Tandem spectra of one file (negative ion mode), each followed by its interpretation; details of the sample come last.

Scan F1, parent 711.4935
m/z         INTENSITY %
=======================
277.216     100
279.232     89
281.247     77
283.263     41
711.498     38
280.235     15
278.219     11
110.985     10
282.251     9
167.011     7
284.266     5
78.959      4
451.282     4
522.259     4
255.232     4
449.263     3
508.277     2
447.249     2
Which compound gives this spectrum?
Ion C40H72O8P-, likely [M-H]- of C40H73O8P; structure open. Class: Glycerophospholipids. Retention time: 5.0 min. Energy setting: 30.
Assigned peaks: 711.498: C40H72O8P- (precursor); 451.282: C22H44O7P-; 283.263: C18H35O2-; 281.247: C18H33O2-; 279.232: C18H31O2-; 277.216: C18H29O2-; 167.011: C4H8O5P-; 110.985: CH4O4P-; 78.959: O3P-
Chance of each structure for C40H73O8P [M-H]-: 0.30 CCC=CCC=CCC=CCCCCCCCC(=O)OC(COC(=O)CCCCCCCCCCCCCCCCC)COP(=O)(O)OC; 0.70 something else

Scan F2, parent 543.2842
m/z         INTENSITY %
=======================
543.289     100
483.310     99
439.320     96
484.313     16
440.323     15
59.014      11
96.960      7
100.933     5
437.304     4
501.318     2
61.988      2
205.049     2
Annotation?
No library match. Tentative formulas, best first: C25H45N4O5P2-, score 0.20; C31H44O6P-, score 0.19. Small ions: 59.014 C2H3O2-. The spectrum may be mixed. Retention time: 5.0 min. Energy setting: 30.

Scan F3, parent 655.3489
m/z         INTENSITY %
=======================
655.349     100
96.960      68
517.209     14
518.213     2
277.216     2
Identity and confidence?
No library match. Tentative formulas, best first: C34H55O10S-, score 0.68. The first would be C34H56O10S as [M-H]-. Under C34H55O10S-: assigned ions: 517.209 C24H37O10S-, 96.960 HO4S-. Retention time: 5.1 min. Energy setting: 30.

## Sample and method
Sample origin: Medicago sativa (alfalfa silage)
Acquired on: Thermo Orbitrap Exploris 120
Material: alfalfa silage
Treatment: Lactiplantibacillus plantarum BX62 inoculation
Method: negative mode
Sample metadata: factor: BX62 inoculation; chromatography: Reversed phase; Phenomenex Kinetex HILIC (50 x 2.1 mm, 2.6 μm)
Title: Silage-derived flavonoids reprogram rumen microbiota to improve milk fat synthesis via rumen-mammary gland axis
